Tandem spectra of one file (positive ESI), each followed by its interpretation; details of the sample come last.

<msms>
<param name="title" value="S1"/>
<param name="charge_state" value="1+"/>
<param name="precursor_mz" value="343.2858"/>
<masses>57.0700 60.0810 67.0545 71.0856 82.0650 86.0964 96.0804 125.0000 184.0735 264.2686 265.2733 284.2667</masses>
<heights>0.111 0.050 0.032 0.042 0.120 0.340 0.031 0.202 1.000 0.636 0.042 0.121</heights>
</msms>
Fragments with one fitting formula: 86.0964 C5H12N+, 82.0650 C5H8N+, 60.0810 C3H10N+, 57.0700 C4H9+. tR 4.8 min.

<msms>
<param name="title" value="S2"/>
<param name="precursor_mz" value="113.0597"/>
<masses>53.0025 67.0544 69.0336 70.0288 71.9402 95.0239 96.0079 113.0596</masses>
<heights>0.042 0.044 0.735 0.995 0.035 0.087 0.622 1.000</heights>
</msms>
The ion is C6H9O2+. tR 6.8 min.

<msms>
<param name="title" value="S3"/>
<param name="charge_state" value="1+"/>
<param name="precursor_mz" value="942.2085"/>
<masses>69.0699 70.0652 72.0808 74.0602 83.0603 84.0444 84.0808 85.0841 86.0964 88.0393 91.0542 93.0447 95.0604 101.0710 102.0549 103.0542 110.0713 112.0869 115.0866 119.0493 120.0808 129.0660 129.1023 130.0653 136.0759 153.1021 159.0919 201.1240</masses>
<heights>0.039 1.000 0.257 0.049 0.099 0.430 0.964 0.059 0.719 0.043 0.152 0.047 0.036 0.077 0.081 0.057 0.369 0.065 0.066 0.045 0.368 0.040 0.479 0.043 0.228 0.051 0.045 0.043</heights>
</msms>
Fragments with one fitting formula: 153.1021 C8H13N2O+, 136.0759 C8H10NO+, 129.1023 C6H13N2O+, 120.0808 C8H10N+, 115.0866 C5H11N2O+, 112.0869 C5H10N3+, 110.0713 C5H8N3+, 103.0542 C8H7+, 102.0549 C4H8NO2+, 101.0710 C4H9N2O+, 91.0542 C7H7+, 86.0964 C5H12N+, 84.0808 C5H10N+, 84.0444 C4H6NO+, 83.0603 C4H7N2+, 72.0808 C4H10N+, 70.0652 C4H8N+. Often a marker: 136.0759 (tyrosine immonium), 120.0808 (phenylalanine immonium), 110.0713 (histidine immonium); isomers are possible. tR 6.0 min.

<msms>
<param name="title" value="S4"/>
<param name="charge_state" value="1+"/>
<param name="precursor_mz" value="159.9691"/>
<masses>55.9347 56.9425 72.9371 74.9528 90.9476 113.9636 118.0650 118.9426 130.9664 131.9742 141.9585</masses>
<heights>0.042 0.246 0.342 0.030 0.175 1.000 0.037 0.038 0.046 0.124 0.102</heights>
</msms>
Reads as inorganic or metal-containing ion. tR 7.0 min.

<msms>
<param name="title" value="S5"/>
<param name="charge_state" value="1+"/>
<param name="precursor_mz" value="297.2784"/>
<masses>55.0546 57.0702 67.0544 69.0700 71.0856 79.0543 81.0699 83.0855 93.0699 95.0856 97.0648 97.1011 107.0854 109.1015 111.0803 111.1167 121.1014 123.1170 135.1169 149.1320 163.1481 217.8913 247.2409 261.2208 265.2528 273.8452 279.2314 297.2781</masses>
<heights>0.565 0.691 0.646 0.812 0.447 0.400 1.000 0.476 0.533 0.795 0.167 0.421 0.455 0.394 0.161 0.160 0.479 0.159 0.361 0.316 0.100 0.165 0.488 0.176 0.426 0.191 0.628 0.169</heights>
<ann>"C4H7+" "C4H9+" "C5H7+" "C5H9+" "C5H11+" "C6H7+" "C6H9+" "C6H11+" "C7H9+" "C7H11+" "C6H9O+" "C7H13+" "C8H11+" "C8H13+" "C7H11O+" "C8H15+" "C9H13+" "C9H15+" "C10H15+" "C11H17+" "C12H19+" "" "" "" "C18H33O+ (CH4O lost)" "" "" "C19H37O2+ (precursor)"</ann>
</msms>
Tentatively the lipid FA 18:1 methyl ester (C19H36O2, [M+H]+). tR 6.4 min.

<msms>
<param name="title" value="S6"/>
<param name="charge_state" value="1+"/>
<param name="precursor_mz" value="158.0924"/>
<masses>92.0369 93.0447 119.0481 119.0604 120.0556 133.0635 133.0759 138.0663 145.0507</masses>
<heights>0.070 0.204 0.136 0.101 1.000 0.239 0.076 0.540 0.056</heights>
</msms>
Tentative composition C6H12N3O2+. tR 5.0 min.

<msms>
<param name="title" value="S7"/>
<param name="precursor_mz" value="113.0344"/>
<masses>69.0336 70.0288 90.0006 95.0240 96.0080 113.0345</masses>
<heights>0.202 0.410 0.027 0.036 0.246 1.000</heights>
<ann>"" "C3H4NO+ (HNCO lost)" "" "C4H3N2O+ (H2O lost)" "C4H2NO2+ (NH3 lost)" "C4H5N2O2+ (precursor)"</ann>
</msms>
Tentatively Uracil, O=c1cc[nH]c(=O)[nH]1 or a related isomer (C4H4N2O2, [M+H]+). Class: Diazines. tR 5.8 min.
Ranked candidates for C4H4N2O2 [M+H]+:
Uracil, O=c1cc[nH]c(=O)[nH]1 40%
not listed 60%

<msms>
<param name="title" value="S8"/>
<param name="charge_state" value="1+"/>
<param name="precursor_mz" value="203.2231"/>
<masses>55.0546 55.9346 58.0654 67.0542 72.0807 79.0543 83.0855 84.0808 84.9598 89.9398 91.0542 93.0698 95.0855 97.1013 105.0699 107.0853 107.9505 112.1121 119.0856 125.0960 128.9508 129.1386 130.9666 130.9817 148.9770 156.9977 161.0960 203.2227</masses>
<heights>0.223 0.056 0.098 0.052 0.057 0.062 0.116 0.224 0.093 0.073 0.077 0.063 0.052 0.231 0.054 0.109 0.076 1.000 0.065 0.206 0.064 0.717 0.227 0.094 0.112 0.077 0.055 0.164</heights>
<ann>"C4H7+" "" "C3H8N+" "C5H7+" "C4H10N+" "C6H7+" "C6H11+" "C5H10N+" "" "" "C7H7+" "C7H9+" "C7H11+" "C7H13+" "C8H9+ (C2H18N4 lost)" "C8H11+ (C2H16N4 lost)" "" "" "" "" "" "C7H17N2+ (C3H10N2 lost)" "" "" "" "" "" "C10H27N4+ (precursor)"</ann>
</msms>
The ion is C10H27N4+. Class: Organonitrogen compounds. tR 7.2 min.

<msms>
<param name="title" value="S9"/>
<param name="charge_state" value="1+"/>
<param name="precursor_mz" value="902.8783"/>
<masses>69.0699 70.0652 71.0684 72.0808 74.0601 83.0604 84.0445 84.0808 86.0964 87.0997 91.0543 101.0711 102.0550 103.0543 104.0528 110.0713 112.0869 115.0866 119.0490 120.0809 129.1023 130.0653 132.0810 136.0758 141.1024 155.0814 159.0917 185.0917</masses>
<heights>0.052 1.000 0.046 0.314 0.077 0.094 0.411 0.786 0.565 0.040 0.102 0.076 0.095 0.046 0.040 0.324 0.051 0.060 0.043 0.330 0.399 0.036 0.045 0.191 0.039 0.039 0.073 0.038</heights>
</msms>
Fragments with one fitting formula: 159.0917 C10H11N2+, 136.0758 C8H10NO+, 129.1023 C6H13N2O+, 120.0809 C8H10N+, 115.0866 C5H11N2O+, 112.0869 C5H10N3+, 110.0713 C5H8N3+, 102.0550 C4H8NO2+, 101.0711 C4H9N2O+, 91.0543 C7H7+, 86.0964 C5H12N+, 84.0808 C5H10N+, 84.0445 C4H6NO+, 83.0604 C4H7N2+, 74.0601 C3H8NO+, 72.0808 C4H10N+, 70.0652 C4H8N+, 69.0699 C5H9+. Often a marker: 136.0758 (tyrosine immonium), 120.0809 (phenylalanine immonium), 110.0713 (histidine immonium); isomers are possible. tR 6.0 min.

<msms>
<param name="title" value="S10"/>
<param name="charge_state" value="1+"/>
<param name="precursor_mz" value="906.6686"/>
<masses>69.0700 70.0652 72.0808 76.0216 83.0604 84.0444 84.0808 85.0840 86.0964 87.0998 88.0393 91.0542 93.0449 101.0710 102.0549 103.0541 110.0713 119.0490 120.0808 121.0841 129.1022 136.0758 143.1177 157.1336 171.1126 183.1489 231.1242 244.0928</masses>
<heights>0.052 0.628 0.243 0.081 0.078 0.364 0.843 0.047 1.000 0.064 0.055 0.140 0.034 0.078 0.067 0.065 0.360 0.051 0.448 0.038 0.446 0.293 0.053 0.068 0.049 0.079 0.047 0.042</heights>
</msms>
Fragments with one fitting formula: 157.1336 C8H17N2O+, 143.1177 C7H15N2O+, 136.0758 C8H10NO+, 129.1022 C6H13N2O+, 120.0808 C8H10N+, 110.0713 C5H8N3+, 103.0541 C8H7+, 102.0549 C4H8NO2+, 101.0710 C4H9N2O+, 91.0542 C7H7+, 88.0393 C3H6NO2+, 86.0964 C5H12N+, 84.0808 C5H10N+, 84.0444 C4H6NO+, 83.0604 C4H7N2+, 72.0808 C4H10N+, 70.0652 C4H8N+, 69.0700 C5H9+. Often a marker: 136.0758 (tyrosine immonium), 120.0808 (phenylalanine immonium), 110.0713 (histidine immonium); isomers are possible. tR 6.0 min.

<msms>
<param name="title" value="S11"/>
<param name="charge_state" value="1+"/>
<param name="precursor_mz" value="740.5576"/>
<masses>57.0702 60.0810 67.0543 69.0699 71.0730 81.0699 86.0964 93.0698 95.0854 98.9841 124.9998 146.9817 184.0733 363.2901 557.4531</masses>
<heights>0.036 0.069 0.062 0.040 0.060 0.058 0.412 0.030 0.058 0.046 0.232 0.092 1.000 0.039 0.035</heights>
<ann>"" "C3H10N+" "C5H7+" "" "" "C6H9+" "C5H12N+" "" "C7H11+" "H4O4P+" "C2H6O4P+" "" "C5H15NO4P+" "" ""</ann>
</msms>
Likely the lipid PC O-34:4 (C42H78NO7P, [M+H]+). tR 5.6 min.

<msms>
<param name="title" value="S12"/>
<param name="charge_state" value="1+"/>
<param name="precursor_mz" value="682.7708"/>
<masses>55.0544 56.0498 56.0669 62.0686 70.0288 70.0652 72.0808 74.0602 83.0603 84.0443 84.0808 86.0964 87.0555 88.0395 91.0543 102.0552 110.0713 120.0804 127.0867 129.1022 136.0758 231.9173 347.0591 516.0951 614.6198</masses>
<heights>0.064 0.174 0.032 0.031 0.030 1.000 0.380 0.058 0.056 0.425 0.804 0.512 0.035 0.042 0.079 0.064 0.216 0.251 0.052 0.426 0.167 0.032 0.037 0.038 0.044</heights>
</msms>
Fragments with one fitting formula: 136.0758 C8H10NO+, 129.1022 C6H13N2O+, 127.0867 C6H11N2O+, 120.0804 C8H10N+, 110.0713 C5H8N3+, 102.0552 C4H8NO2+, 91.0543 C7H7+, 86.0964 C5H12N+, 84.0808 C5H10N+, 84.0443 C4H6NO+, 83.0603 C4H7N2+, 74.0602 C3H8NO+, 72.0808 C4H10N+, 70.0652 C4H8N+, 56.0498 C3H6N+, 55.0544 C4H7+. Often a marker: 136.0758 (tyrosine immonium), 120.0804 (phenylalanine immonium), 110.0713 (histidine immonium); isomers are possible. tR 6.0 min.

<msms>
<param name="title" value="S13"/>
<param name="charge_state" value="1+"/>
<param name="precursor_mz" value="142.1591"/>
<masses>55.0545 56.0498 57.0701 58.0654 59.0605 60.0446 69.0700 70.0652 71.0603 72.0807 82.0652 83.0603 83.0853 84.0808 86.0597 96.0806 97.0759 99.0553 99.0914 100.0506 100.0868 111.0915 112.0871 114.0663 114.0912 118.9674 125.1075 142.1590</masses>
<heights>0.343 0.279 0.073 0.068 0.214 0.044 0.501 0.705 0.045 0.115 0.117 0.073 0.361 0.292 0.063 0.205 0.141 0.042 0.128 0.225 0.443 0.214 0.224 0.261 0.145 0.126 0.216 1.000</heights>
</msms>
The ion is C9H20N+. tR 4.6 min.

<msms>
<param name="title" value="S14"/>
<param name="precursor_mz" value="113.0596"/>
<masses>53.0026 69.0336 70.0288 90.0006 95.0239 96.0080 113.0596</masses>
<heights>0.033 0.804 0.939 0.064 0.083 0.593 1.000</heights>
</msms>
The ion is C6H9O2+. tR 6.4 min.

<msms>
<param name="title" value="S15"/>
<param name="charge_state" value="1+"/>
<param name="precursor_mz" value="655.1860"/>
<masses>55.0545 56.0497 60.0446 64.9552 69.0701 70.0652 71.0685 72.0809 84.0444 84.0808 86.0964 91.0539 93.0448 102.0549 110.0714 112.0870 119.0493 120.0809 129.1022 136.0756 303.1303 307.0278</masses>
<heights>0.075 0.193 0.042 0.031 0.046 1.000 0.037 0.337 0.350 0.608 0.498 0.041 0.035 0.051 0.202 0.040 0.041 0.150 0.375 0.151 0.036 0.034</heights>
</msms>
Fragments with one fitting formula: 136.0756 C8H10NO+, 129.1022 C6H13N2O+, 120.0809 C8H10N+, 110.0714 C5H8N3+, 102.0549 C4H8NO2+, 86.0964 C5H12N+, 84.0808 C5H10N+, 84.0444 C4H6NO+, 72.0809 C4H10N+, 70.0652 C4H8N+, 56.0497 C3H6N+, 55.0545 C4H7+. Often a marker: 136.0756 (tyrosine immonium), 110.0714 (histidine immonium), 86.0964 (leucine or isoleucine immonium); isomers are possible. Formula candidates: C23H36N4O16P+ (98% of fragment height). tR 6.0 min.

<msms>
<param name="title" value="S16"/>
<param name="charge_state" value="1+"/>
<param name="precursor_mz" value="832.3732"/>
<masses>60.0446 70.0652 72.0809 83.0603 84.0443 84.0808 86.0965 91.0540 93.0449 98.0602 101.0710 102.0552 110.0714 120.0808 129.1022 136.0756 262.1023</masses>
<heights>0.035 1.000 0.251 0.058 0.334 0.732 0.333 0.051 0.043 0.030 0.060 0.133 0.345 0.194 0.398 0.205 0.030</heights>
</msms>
Fragments with one fitting formula: 136.0756 C8H10NO+, 129.1022 C6H13N2O+, 120.0808 C8H10N+, 110.0714 C5H8N3+, 102.0552 C4H8NO2+, 101.0710 C4H9N2O+, 91.0540 C7H7+, 86.0965 C5H12N+, 84.0808 C5H10N+, 84.0443 C4H6NO+, 83.0603 C4H7N2+, 72.0809 C4H10N+, 70.0652 C4H8N+. Often a marker: 136.0756 (tyrosine immonium), 120.0808 (phenylalanine immonium), 110.0714 (histidine immonium); isomers are possible. tR 6.1 min.

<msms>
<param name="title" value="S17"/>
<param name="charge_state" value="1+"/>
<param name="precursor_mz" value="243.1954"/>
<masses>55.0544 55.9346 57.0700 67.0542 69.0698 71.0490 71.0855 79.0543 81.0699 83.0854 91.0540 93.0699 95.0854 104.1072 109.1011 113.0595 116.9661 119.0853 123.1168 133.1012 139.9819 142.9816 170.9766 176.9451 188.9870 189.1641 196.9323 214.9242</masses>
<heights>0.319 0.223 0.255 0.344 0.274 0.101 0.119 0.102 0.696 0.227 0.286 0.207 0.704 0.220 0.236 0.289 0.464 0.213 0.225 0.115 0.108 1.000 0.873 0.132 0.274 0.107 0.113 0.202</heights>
<ann>"C4H7+" "" "C4H9+" "C5H7+" "C5H9+" "C4H7O+" "C5H11+" "C6H7+" "C6H9+" "C6H11+" "C7H7+" "C7H9+" "C7H11+" "" "C8H13+" "C6H9O2+" "" "C9H11+" "C9H15+" "C10H13+" "" "" "" "" "" "C14H21+ (3 H2O lost)" "" ""</ann>
</msms>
Tentative composition C14H27O3+. tR 7.0 min.

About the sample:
Source: Mus musculus
Instrument: Q Exactive
Study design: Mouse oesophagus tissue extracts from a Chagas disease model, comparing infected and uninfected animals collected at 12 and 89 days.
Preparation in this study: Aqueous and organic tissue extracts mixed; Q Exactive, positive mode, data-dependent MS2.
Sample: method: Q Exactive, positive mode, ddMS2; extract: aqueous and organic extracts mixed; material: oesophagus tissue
Data set: Mice GIMap Oesophagus Positive
